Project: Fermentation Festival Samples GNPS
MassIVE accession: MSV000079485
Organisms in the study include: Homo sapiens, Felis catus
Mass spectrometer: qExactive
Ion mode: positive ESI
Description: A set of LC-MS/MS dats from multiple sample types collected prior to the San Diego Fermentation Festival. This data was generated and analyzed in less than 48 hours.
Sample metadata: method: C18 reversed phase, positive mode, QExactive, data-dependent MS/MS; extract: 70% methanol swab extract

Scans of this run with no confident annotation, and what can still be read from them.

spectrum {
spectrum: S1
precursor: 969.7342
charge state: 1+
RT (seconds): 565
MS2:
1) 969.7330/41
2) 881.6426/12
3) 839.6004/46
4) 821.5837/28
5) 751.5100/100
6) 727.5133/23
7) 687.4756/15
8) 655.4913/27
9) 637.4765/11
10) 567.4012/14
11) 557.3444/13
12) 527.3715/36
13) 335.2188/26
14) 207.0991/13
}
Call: Unknown.

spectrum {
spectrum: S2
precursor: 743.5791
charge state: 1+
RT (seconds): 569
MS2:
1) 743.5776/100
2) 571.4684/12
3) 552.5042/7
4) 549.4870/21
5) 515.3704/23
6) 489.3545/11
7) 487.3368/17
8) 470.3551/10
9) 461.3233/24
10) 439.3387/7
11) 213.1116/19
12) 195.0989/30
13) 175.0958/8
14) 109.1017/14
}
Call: Low-mass fragments fit 109.1017 C8H13+.

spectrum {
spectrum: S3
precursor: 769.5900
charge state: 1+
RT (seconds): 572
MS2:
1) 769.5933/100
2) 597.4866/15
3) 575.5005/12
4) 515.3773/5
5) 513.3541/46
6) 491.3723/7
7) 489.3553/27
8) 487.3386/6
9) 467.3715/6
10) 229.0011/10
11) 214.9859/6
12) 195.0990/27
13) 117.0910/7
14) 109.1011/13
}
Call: Low-mass fragments fit 117.0910 C6H13O2+, 109.1011 C8H13+.

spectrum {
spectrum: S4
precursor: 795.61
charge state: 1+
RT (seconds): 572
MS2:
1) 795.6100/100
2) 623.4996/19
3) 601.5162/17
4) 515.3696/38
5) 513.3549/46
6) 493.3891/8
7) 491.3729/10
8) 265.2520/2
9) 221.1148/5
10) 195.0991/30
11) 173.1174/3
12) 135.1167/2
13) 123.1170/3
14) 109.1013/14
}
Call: Low-mass fragments fit 173.1174 C9H17O3+, 123.1170 C9H15+, 109.1013 C8H13+.

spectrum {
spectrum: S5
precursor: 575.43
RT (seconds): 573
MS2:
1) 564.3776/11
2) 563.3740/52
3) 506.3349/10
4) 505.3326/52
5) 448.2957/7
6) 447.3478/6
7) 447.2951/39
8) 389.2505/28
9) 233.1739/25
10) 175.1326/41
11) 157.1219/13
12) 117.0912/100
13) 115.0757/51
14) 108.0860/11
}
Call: Low-mass fragments fit 157.1219 C9H17O2+, 117.0912 C6H13O2+, 115.0757 C6H11O2+.

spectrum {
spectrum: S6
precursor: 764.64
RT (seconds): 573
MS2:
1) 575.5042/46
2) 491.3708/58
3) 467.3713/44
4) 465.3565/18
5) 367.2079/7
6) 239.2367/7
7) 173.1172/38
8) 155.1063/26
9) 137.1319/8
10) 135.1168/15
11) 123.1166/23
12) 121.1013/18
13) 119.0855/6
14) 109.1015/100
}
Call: Low-mass fragments fit 173.1172 C9H17O3+, 155.1063 C9H15O2+, 137.1319 C10H17+, 135.1168 C10H15+, 123.1166 C9H15+, 119.0855 C9H11+, 109.1015 C8H13+.

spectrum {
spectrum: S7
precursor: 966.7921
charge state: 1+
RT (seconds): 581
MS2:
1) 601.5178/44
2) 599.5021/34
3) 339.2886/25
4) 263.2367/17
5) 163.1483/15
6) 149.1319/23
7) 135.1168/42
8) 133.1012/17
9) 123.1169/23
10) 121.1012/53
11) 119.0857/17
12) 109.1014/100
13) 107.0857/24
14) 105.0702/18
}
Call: Low-mass fragments fit 163.1483 C12H19+, 149.1319 C11H17+, 135.1168 C10H15+, 133.1012 C10H13+, 123.1169 C9H15+, 119.0857 C9H11+, 109.1014 C8H13+, 107.0857 C8H11+, 105.0702 C8H9+.

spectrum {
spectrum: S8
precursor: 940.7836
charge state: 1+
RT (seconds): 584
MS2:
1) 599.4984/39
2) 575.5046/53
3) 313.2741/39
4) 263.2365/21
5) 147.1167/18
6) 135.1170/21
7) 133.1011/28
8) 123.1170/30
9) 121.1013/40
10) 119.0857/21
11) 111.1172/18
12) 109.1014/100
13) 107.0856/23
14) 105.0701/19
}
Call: Low-mass fragments fit 147.1167 C11H15+, 135.1170 C10H15+, 133.1011 C10H13+, 123.1170 C9H15+, 119.0857 C9H11+, 111.1172 C8H15+, 109.1014 C8H13+, 107.0856 C8H11+, 105.0701 C8H9+.

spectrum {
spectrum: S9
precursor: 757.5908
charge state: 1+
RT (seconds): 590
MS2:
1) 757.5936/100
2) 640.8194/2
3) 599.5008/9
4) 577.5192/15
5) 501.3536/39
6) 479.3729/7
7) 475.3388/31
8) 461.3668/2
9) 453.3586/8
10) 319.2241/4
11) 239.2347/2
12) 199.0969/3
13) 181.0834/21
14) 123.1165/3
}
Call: Low-mass fragments fit 123.1165 C9H15+.

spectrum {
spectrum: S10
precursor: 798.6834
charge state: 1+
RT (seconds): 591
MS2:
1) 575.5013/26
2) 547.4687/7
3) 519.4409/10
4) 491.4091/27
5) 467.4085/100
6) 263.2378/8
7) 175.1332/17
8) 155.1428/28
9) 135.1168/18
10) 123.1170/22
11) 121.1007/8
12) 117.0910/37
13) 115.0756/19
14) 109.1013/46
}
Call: Low-mass fragments fit 155.1428 C10H19O+, 135.1168 C10H15+, 123.1170 C9H15+, 117.0910 C6H13O2+, 115.0756 C6H11O2+, 109.1013 C8H13+.

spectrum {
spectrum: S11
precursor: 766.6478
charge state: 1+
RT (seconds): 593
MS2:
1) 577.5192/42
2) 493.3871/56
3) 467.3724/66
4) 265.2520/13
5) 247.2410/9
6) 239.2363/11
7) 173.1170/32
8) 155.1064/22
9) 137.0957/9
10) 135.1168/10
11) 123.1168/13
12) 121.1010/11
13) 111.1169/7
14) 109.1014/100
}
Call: Low-mass fragments fit 173.1170 C9H17O3+, 155.1064 C9H15O2+, 137.0957 C9H13O+, 135.1168 C10H15+, 123.1168 C9H15+, 111.1169 C8H15+, 109.1014 C8H13+.

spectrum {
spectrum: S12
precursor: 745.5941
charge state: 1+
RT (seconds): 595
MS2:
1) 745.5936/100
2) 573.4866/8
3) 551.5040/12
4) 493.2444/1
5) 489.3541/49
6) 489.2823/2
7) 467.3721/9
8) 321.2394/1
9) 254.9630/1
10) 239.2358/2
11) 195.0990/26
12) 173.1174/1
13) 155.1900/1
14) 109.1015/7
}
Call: Low-mass fragments fit 109.1015 C8H13+.

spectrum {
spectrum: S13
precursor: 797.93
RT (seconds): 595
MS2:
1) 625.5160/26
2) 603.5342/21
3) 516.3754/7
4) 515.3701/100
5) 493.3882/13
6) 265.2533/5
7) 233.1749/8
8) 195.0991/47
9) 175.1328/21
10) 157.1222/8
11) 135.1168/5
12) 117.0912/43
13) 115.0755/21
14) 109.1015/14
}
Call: Low-mass fragments fit 157.1222 C9H17O2+, 135.1168 C10H15+, 117.0912 C6H13O2+, 115.0755 C6H11O2+, 109.1015 C8H13+.

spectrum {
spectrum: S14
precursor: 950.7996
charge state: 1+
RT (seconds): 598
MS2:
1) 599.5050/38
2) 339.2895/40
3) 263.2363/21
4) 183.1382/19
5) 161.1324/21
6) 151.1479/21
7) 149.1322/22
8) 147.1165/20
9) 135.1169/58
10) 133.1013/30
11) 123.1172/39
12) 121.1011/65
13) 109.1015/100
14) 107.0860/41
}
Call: Low-mass fragments fit 161.1324 C12H17+, 151.1479 C11H19+, 149.1322 C11H17+, 147.1165 C11H15+, 135.1169 C10H15+, 133.1013 C10H13+, 123.1172 C9H15+, 109.1015 C8H13+, 107.0860 C8H11+.

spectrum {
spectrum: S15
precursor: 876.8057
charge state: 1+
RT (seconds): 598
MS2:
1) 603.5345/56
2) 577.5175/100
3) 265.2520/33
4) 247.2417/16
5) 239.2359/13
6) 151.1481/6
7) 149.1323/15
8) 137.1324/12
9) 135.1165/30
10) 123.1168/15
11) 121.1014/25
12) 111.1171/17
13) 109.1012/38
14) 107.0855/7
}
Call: Low-mass fragments fit 151.1481 C11H19+, 149.1323 C11H17+, 137.1324 C10H17+, 135.1165 C10H15+, 123.1168 C9H15+, 111.1171 C8H15+, 109.1012 C8H13+, 107.0855 C8H11+.
